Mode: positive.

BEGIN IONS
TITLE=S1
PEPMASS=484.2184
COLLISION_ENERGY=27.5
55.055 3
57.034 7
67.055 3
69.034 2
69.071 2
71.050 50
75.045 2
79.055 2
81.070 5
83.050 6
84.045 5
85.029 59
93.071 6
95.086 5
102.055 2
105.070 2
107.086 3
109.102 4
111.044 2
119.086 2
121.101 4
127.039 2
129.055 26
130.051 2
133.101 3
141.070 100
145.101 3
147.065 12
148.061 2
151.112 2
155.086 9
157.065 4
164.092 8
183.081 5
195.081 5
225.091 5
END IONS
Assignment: By mass alone: 164.092 C6H14NO4+, 155.086 C12H11+, 147.065 C6H11O4+, 141.070 C11H9+, 129.055 C6H9O3+, 93.071 C7H9+.

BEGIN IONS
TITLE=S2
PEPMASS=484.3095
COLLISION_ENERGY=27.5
55.019 24 C3H3O+
65.006 23 CH5OS+
69.046 2
73.029 29 C3H5O2+
116.993 12
119.016 39 C4H7O2S+
137.027 100 C4H9O3S+
180.991 23
181.994 5
285.222 6 C20H29O+
347.195 3
348.198 6
420.220 7
END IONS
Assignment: C26H46NO5S+; most likely C26H42O5S as [M+NH4]+. No structure assigned.

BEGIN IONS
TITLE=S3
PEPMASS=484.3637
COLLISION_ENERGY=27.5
53.039 4 C4H5+
55.055 12 C4H7+
57.071 10 C4H9+
67.055 33 C5H7+
69.034 4
69.071 13 C5H9+
71.086 11 C5H11+
79.055 15 C6H7+
81.034 13 C5H5O+
81.071 23 C6H9+
83.050 4 C5H7O+
83.086 5 C6H11+
91.055 7 C7H7+
93.070 24 C7H9+
95.050 13 C6H7O+
95.086 20 C7H11+
97.065 4
97.101 5 C7H13+
98.985 4
99.081 5 C6H11O+
105.070 7 C8H9+
107.086 12 C8H11+
109.102 17 C8H13+
119.086 7 C9H11+
121.101 14 C9H13+
123.117 4
133.101 6 C10H13+
135.117 6 C10H15+
137.096 15 C9H13O+
147.116 5 C11H15+
148.998 5
149.133 5 C11H17+
151.112 8 C10H15O+
277.216 88 C18H29O2+
295.227 100 C18H31O3+
313.274 26 C19H37O3+
END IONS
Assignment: C27H50NO6+; most likely C27H46O6 as [M+NH4]+. No structure assigned.

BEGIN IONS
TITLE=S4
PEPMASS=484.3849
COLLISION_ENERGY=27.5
55.055 3
57.071 28 C4H9+
67.055 3
69.071 3
71.086 26 C5H11+
73.065 7 C4H9O+
74.061 3
83.086 4 C6H11+
85.102 24 C6H13+
87.045 3
89.060 100 C4H9O2+
99.117 2
117.091 5 C6H13O2+
130.087 2
133.086 48 C6H13O3+
141.164 5 C10H21+
177.112 21 C8H17O4+
185.190 5 C12H25O+
221.139 4
229.217 12 C14H29O2+
239.149 4
273.242 9
283.174 4
312.261 5
327.201 11 C14H31O8+
423.329 2
467.358 23 C24H51O8+ loss of NH3
END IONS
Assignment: Tentatively CCCCCCCCCCOCCOCCOCCOCCOCCOCCOCCO or a related isomer (C24H50O8, [M+NH4]+). Likely class: Organooxygen compounds.
Candidates for C24H50O8 [M+NH4]+, with the chance of each: CCCCCCCCCCOCCOCCOCCOCCOCCOCCOCCO (0.67); something else (0.33)

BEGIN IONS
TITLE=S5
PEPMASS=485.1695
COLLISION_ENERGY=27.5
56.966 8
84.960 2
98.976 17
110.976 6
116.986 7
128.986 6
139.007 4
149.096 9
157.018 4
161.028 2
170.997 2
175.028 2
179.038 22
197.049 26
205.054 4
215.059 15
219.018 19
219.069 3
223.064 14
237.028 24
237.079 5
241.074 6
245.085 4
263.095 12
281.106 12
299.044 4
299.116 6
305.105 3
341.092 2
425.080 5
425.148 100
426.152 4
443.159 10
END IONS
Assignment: Precursor loses C2H4O2 to 425.148. By mass alone: 149.096 C10H13O+.

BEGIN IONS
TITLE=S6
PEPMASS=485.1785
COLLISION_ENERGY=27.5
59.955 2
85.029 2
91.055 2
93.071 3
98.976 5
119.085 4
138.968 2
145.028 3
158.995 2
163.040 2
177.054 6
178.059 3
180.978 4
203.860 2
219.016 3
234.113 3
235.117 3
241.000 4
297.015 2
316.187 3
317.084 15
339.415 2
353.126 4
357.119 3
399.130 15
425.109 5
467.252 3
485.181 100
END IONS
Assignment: By mass alone: 119.085 C9H11+, 93.071 C7H9+, 91.055 C7H7+, 85.029 C4H5O2+. Possible markers: 91.055 (benzyl or tropylium).

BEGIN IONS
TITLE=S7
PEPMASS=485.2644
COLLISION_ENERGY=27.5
55.055 7 C4H7+
57.034 5 C3H5O+
57.071 4
67.055 14 C5H7+
69.071 8 C5H9+
79.055 5 C6H7+
81.071 16 C6H9+
83.086 5 C6H11+
91.055 53 C7H7+
93.070 4 C7H9+
95.086 10 C7H11+
104.062 4
105.070 11 C8H9+
109.102 3
111.081 2
133.101 100 C10H13+
147.080 2
148.997 41 C2H7NaO4P+
149.096 4
313.274 3
337.274 11 C21H37O3+
359.255 4
485.264 40 C23H43NaO7P+ (precursor)
END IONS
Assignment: C23H43NaO7P+; most likely C23H43O7P as [M+Na]+. No structure assigned.
Candidates for C23H43O7P [M+Na]+, with the chance of each: CCCCCC=CCC=CCCCCCCCC(=O)OCC(O)COP(=O)(O)OCC (0.44); CCCCCC=CCC=CCCCCCCCC(=O)OC(CO)COP(=O)(O)OCC (in silico) (0.03); something else (0.53)

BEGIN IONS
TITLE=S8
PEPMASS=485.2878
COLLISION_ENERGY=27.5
55.055 4 C4H7+
57.034 6 C3H5O+
57.071 27 C4H9+
67.055 9 C5H7+
69.071 6 C5H9+
71.086 16 C5H11+
81.071 9 C6H9+
83.086 5 C6H11+
85.102 10 C6H13+
91.055 6 C7H7+
95.086 11 C7H11+
97.102 3
98.985 20 H4O4P+
105.071 4
109.102 5 C8H13+
123.117 2
133.101 22 C10H13+
148.998 11
155.010 12 C3H8O5P+
173.021 3
239.237 2
313.274 100 C19H37O3+
314.278 4
337.272 3
449.266 6 C22H42O7P+ loss of 2 H2O
END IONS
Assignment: A weak lead: LPG 16:0, C22H45O9P, [M+H]+.

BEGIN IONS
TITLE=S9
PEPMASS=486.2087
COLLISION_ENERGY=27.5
53.040 2
55.019 2
69.034 9 C4H5O+
71.050 7 C4H7O+
81.034 9 C5H5O+
99.045 5 C5H7O2+
145.076 4
147.092 4 C9H11N2+
173.071 7 C10H9N2O+
175.087 7 C10H11N2O+
191.082 100 C10H11N2O2+
289.118 5
307.129 72 C15H19N2O5+
325.139 15 C15H21N2O6+
407.182 5 C20H27N2O7+ loss of CH5NO3
433.161 11 C21H25N2O8+ loss of 2 H2O + NH3
451.171 9 C21H27N2O9+ loss of H2O + NH3
END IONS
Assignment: C21H32N3O10+; most likely C21H28N2O10 as [M+NH4]+. No structure assigned.

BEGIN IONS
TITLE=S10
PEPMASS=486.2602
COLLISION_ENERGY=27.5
58.066 21 C3H8N+
70.066 9 C4H8N+
72.081 19 C4H10N+
84.081 26 C5H10N+
86.097 4
98.061 4 C5H8NO+
98.097 5 C6H12N+
107.049 5 C7H7O+
112.112 32 C7H14N+
113.071 5 C5H9N2O+
121.065 3
127.087 3
129.138 6 C7H17N2+
138.092 3
140.016 9
146.165 5 C7H20N3+
150.077 4 C5H12NO4+
155.118 14 C8H15N2O+
157.097 6 C7H13N2O2+
171.043 3
181.064 7 C13H9O+
199.075 100 C13H11O2+
209.128 8 C11H17N2O2+
211.144 3
238.155 9 C12H20N3O2+
239.140 8 C12H19N2O3+
243.043 4
258.115 4
405.926 3
408.225 3
426.239 21 C24H32N3O4+ loss of C2H4O2
436.223 68 C25H30N3O4+ loss of CH6O2
437.206 21 C25H29N2O5+ loss of CH7NO
454.234 52 C25H32N3O5+ loss of CH4O
468.250 8 C26H34N3O5+ loss of H2O
486.258 20 C26H36N3O6+ (precursor)
END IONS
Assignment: C26H36N3O6+; most likely C26H35N3O6 as [M+H]+. No structure assigned.

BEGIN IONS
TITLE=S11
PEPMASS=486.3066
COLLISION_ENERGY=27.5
55.055 30 C4H7+
67.055 20 C5H7+
69.071 37 C5H9+
71.050 14 C4H7O+
79.055 16 C6H7+
81.071 68 C6H9+
83.086 12 C6H11+
84.045 47 C4H6NO+
91.055 11 C7H7+
93.070 45 C7H9+
95.050 13 C6H7O+
95.086 47 C7H11+
97.102 21 C7H13+
102.055 30 C4H8NO2+
105.071 19 C8H9+
107.086 29 C8H11+
109.102 36 C8H13+
119.086 22 C9H11+
121.101 42 C9H13+
123.117 26 C9H15+
130.050 19 C5H8NO3+
133.101 14 C10H13+
135.117 23 C10H15+
147.117 12 C11H15+
148.061 33 C5H10NO4+
149.132 17 C11H17+
159.117 10 C12H15+
161.132 10 C12H17+
165.128 8 C11H17O+
275.236 23
293.248 15 C19H33O2+
303.232 100 C20H31O2+
321.243 30 C20H33O3+
422.289 16
450.285 10 C25H40NO6+ loss of 2 H2O
468.297 9 C25H42NO7+ loss of H2O
END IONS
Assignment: C25H44NO8+; most likely C25H43NO8 as [M+H]+. No structure assigned.

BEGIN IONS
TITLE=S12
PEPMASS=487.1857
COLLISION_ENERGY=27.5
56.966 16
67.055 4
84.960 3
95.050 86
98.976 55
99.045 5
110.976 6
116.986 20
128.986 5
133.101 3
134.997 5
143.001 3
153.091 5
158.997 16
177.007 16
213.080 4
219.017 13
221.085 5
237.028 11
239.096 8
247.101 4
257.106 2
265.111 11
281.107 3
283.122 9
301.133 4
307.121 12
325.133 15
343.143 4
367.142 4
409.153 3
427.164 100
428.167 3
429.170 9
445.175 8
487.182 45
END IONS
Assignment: Precursor loses C2H4O2 to 427.164, C6H10O5 to 325.133. By mass alone: 95.050 C6H7O+.

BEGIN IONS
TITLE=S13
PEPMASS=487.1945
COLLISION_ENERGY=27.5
55.055 1 C4H7+
67.055 3 C5H7+
69.034 1 C4H5O+
69.071 2 C5H9+
79.055 2 C6H7+
81.071 5 C6H9+
83.086 1 C6H11+
84.045 4
85.029 2 C4H5O2+
91.055 1 C7H7+
93.071 2 C7H9+
95.050 1 C6H7O+
95.086 3 C7H11+
98.976 2
102.055 2
105.070 2 C8H9+
107.086 3 C8H11+
109.102 2 C8H13+
110.975 1
119.086 3 C9H11+
121.101 3 C9H13+
122.105 1
123.117 1 C9H15+
130.050 2
133.102 1 C10H13+
145.102 1 C11H13+
147.117 1 C11H15+
148.061 3
157.102 1 C12H13+
232.071 1 C11H13NaO4+•
249.028 1
291.038 1
346.951 1
349.054 7 C14H14NaO9+
367.142 1
487.194 100 C24H32NaO9+ (precursor)
END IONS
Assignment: Best ion formula, uncertain: C24H32NaO9+.

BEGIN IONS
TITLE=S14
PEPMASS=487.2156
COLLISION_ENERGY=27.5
55.055 1 C4H7+
239.164 1 C14H23O3+
305.312 1
355.173 8 C16H28NaO7+
367.109 2
375.745 1
487.215 100 C21H36NaO11+ (precursor)
END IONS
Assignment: Best ion formula, uncertain: C21H36NaO11+.
Candidates for C21H36O11 [M+Na]+, with the chance of each: C=C(C)C1CCC(C)(O)C(OC2OC(COC3OCC(O)(CO)C3O)C(O)C(O)C2O)C1 (0.12); CC1(C)C2CCC(O)(COC3OC(COC4OCC(O)(CO)C4O)C(O)C(O)C3O)C1C2 (0.04); something else (0.84)

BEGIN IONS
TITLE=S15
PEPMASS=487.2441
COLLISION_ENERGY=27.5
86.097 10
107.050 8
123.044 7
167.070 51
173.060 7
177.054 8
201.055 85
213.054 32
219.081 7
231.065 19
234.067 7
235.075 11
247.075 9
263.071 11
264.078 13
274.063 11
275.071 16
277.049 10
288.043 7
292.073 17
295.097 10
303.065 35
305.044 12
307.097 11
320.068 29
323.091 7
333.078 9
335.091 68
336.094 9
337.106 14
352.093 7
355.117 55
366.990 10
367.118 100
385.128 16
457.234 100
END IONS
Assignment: Precursor loses CH2O to 457.234. By mass alone: 167.070 C9H11O3+, 123.044 C7H7O2+, 107.050 C7H7O+, 86.097 C5H12N+.

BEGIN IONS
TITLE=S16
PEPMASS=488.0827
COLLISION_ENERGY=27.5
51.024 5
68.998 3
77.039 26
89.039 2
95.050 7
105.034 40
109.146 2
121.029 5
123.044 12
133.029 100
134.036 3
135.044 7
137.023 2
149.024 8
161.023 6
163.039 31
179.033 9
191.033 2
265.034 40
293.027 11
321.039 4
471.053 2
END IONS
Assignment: By mass alone: 123.044 C7H7O2+, 95.050 C6H7O+.

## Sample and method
Organism listed for the study: Sagittaria trifolia
MS platform: Q Exactive
Dataset: Reference metabolome of Sagittaria trifolia, several tissues, redundant spectra removed
